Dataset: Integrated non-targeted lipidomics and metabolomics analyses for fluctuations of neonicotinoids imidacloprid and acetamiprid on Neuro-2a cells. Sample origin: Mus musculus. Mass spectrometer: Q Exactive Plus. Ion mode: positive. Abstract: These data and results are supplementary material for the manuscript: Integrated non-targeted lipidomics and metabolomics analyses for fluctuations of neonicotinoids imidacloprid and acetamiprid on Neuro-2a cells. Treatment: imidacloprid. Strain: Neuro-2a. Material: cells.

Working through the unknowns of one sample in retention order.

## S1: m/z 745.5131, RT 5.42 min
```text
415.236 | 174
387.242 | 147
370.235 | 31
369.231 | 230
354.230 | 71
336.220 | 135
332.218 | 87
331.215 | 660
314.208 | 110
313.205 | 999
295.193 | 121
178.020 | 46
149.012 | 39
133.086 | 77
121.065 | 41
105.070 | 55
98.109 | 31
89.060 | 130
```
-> Fragments with one fitting formula: 105.070 C8H9+, 89.060 C4H9O2+.

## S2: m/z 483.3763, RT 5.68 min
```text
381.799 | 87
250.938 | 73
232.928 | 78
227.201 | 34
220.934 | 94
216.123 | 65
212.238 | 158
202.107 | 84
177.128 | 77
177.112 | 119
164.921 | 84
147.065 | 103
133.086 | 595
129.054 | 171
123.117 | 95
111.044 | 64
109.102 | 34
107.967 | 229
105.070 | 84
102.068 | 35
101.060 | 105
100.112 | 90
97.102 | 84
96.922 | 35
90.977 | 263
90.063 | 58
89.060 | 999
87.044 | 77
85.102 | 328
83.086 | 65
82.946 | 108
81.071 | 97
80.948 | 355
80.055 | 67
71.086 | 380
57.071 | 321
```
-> Fragments with one fitting formula: 111.044 C6H7O2+, 105.070 C8H9+, 101.060 C5H9O2+, 100.112 C6H14N+, 97.102 C7H13+, 89.060 C4H9O2+, 87.044 C4H7O2+, 85.102 C6H13+, 83.086 C6H11+, 81.071 C6H9+, 71.086 C5H11+, 57.071 C4H9+.

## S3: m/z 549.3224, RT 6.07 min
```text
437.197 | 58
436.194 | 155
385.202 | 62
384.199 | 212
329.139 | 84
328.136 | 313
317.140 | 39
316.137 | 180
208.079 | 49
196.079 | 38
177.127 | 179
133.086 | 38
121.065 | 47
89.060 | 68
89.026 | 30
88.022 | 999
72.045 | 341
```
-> Fragments with one fitting formula: 89.060 C4H9O2+, 72.045 C3H6NO+.

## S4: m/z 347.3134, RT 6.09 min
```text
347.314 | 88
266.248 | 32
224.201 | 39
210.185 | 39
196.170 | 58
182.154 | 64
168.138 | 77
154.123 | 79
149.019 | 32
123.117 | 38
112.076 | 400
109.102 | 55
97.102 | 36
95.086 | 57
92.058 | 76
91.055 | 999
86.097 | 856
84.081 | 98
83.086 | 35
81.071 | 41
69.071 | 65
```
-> Fragments with one fitting formula: 112.076 C6H10NO+, 109.102 C8H13+, 95.086 C7H11+, 91.055 C7H7+, 86.097 C5H12N+, 84.081 C5H10N+, 69.071 C5H9+.

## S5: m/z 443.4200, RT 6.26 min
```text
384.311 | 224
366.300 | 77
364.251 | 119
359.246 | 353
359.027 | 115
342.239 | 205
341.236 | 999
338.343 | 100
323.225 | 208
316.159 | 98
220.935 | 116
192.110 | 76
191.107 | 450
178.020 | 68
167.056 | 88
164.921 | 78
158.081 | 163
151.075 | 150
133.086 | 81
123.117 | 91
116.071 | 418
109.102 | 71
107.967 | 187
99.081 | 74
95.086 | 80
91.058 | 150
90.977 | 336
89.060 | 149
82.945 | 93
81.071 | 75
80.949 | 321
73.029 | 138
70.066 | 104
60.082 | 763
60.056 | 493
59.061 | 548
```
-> Fragments with one fitting formula: 116.071 C5H10NO2+, 109.102 C8H13+, 99.081 C6H11O+, 95.086 C7H11+, 89.060 C4H9O2+, 81.071 C6H9+, 73.029 C3H5O2+, 70.066 C4H8N+, 60.082 C3H10N+, 59.061 C2H7N2+.

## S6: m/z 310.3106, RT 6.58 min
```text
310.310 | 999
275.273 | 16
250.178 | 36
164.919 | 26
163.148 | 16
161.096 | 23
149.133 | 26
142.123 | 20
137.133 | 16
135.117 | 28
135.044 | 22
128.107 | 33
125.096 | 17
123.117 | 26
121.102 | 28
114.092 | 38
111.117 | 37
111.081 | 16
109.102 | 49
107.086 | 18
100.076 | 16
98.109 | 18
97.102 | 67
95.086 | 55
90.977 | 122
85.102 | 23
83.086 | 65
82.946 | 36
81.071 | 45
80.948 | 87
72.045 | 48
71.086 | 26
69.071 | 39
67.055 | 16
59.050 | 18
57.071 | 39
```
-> Best ion formula, uncertain: C20H40NO+. Estimated probability 0.79.
Fragment ions: 57.071 C4H9+ | 59.050 C3H7O+ | 67.055 C5H7+ | 69.071 C5H9+ | 71.086 C5H11+ | 72.045 C3H6NO+ | 81.071 C6H9+ | 83.086 C6H11+ | 85.102 C6H13+ | 95.086 C7H11+ | 97.102 C7H13+ | 100.076 C5H10NO+ | 107.086 C8H11+ | 109.102 C8H13+ | 111.081 C7H11O+ | 111.117 C8H15+ | 114.092 C6H12NO+ | 121.102 C9H13+ | 125.096 C8H13O+ | 128.107 C7H14NO+ | 135.117 C10H15+ | 137.133 C10H17+ | 142.123 C8H16NO+ | 149.133 C11H17+ | 163.148 C12H19+ | 275.273 C20H35+ | 310.310 C20H40NO+ (precursor)

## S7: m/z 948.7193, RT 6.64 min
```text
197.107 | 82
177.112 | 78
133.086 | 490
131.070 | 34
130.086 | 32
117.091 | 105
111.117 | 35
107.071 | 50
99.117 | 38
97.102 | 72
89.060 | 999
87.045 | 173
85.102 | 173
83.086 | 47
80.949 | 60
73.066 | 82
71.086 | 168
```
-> Ion C48H102NO16+, likely [M+NH4]+ of C48H98O16; structure open. Estimated probability 0.87.
Ranked candidates for C48H98O16 [M+NH4]+: CCCCCCCCCCCCCCCCCCOCCOCCOCCOCCOCCOCCOCCOCCOCCOCCOCCOCCOCCOCCOCCO (48%) | something else (52%)
Fragment ions: 71.086 C5H11+ | 73.066 C4H9O+ | 83.086 C6H11+ | 85.102 C6H13+ | 87.045 C4H7O2+ | 89.060 C4H9O2+ | 97.102 C7H13+ | 107.071 C4H11O3+ | 117.091 C6H13O2+ | 133.086 C6H13O3+ | 177.112 C8H17O4+

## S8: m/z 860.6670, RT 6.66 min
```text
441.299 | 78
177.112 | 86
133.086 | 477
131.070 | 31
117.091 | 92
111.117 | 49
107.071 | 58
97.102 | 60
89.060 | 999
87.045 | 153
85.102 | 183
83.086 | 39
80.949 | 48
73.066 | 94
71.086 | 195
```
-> Ion C44H94NO14+, likely [M+NH4]+ of C44H90O14; structure open. Estimated probability 0.86.
Ranked candidates for C44H90O14 [M+NH4]+: CCCCCCCCCCCCCCCCCCOCCOCCOCCOCCOCCOCCOCCOCCOCCOCCOCCOCCOCCO (51%) | something else (49%)
Fragment ions: 71.086 C5H11+ | 73.066 C4H9O+ | 85.102 C6H13+ | 87.045 C4H7O2+ | 89.060 C4H9O2+ | 97.102 C7H13+ | 107.071 C4H11O3+ | 111.117 C8H15+ | 117.091 C6H13O2+ | 133.086 C6H13O3+ | 177.112 C8H17O4+

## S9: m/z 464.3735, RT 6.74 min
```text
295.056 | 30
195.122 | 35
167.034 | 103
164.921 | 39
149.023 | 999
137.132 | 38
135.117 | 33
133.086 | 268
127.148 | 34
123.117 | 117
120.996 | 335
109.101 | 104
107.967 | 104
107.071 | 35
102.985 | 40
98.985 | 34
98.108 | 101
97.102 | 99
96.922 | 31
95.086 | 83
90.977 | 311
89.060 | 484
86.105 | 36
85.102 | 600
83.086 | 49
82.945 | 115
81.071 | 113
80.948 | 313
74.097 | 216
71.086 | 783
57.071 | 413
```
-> Best ion formula, uncertain: C28H50NO4+. Estimated probability 0.56.
Fragment ions: 57.071 C4H9+ | 71.086 C5H11+ | 81.071 C6H9+ | 83.086 C6H11+ | 85.102 C6H13+ | 95.086 C7H11+ | 97.102 C7H13+ | 109.101 C8H13+ | 149.023 C8H5O3+ | 167.034 C8H7O4+

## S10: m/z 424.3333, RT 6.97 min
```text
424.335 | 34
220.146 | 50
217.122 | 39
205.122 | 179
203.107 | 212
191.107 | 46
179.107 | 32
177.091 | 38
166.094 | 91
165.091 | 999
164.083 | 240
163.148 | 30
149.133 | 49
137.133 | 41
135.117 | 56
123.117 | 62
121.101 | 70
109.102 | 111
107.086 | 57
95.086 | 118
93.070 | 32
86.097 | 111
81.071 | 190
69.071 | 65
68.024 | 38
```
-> Fragments with one fitting formula: 135.117 C10H15+, 121.101 C9H13+, 109.102 C8H13+, 107.086 C8H11+, 95.086 C7H11+, 86.097 C5H12N+, 81.071 C6H9+, 69.071 C5H9+. Ranked ion formulas (unconfirmed): C25H47NO2P+ (score 0.12, explains 95%).

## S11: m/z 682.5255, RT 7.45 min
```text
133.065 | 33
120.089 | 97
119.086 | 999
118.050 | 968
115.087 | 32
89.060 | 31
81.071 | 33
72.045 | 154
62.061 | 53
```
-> Fragments with one fitting formula: 119.086 C9H11+, 118.050 C4H8NO3+, 72.045 C3H6NO+, 62.061 C2H8NO+.

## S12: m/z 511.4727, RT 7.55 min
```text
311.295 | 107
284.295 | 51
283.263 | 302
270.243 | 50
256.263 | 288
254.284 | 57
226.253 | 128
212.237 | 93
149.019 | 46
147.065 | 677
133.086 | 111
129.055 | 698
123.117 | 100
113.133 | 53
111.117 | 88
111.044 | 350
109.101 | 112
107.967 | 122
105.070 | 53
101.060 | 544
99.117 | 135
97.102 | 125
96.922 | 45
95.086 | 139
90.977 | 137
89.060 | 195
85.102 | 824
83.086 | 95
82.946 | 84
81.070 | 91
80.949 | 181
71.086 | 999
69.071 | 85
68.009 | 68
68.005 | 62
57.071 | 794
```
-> Best ion formula, uncertain: C32H63O4+. Class: Fatty Acyls. This scan alone may not settle the call. Estimated probability 0.87.
Fragment ions: 57.071 C4H9+ | 69.071 C5H9+ | 71.086 C5H11+ | 81.070 C6H9+ | 83.086 C6H11+ | 85.102 C6H13+ | 95.086 C7H11+ | 97.102 C7H13+ | 99.117 C7H15+ | 101.060 C5H9O2+ | 105.070 C8H9+ | 109.101 C8H13+ | 111.044 C6H7O2+ | 111.117 C8H15+ | 113.133 C8H17+ | 129.055 C6H9O3+ | 147.065 C6H11O4+ | 283.263 C18H35O2+ | 311.295 C20H39O2+

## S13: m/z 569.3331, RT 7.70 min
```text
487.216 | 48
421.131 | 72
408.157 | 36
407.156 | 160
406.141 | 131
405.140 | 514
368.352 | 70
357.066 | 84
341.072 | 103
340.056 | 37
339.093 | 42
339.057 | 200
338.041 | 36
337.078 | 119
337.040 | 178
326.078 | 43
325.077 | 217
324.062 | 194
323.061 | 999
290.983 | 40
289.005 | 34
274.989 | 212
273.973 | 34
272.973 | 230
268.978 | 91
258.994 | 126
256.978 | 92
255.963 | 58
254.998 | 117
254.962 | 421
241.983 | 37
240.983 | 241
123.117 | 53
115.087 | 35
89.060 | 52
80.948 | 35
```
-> Fragments with one fitting formula: 89.060 C4H9O2+.

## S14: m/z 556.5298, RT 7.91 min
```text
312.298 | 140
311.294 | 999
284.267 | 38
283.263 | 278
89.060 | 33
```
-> Best ion formula, uncertain: C34H70NO4+. Estimated probability 0.65.
Fragment ions: 283.263 C18H35O2+ | 311.294 C20H39O2+

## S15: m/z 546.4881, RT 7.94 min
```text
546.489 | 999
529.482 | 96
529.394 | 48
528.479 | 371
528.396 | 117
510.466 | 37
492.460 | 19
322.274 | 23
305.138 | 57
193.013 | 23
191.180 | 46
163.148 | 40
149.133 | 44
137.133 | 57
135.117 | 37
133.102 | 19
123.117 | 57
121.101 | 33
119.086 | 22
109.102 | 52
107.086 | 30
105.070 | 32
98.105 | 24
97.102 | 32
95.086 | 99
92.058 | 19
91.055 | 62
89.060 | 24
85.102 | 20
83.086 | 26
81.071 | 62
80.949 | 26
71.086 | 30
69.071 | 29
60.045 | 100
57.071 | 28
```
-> Best ion formula, uncertain: C35H64NO3+. Estimated probability 0.74.
Fragment ions: 57.071 C4H9+ | 60.045 C2H6NO+ | 69.071 C5H9+ | 71.086 C5H11+ | 81.071 C6H9+ | 83.086 C6H11+ | 85.102 C6H13+ | 91.055 C7H7+ | 95.086 C7H11+ | 97.102 C7H13+ | 105.070 C8H9+ | 107.086 C8H11+ | 109.102 C8H13+ | 119.086 C9H11+ | 121.101 C9H13+ | 133.102 C10H13+ | 135.117 C10H15+ | 137.133 C10H17+ | 149.133 C11H17+ | 163.148 C12H19+ | 191.180 C14H23+ | 322.274 C20H36NO2+ | 528.479 C35H62NO2+ | 546.489 C35H64NO3+ (precursor)
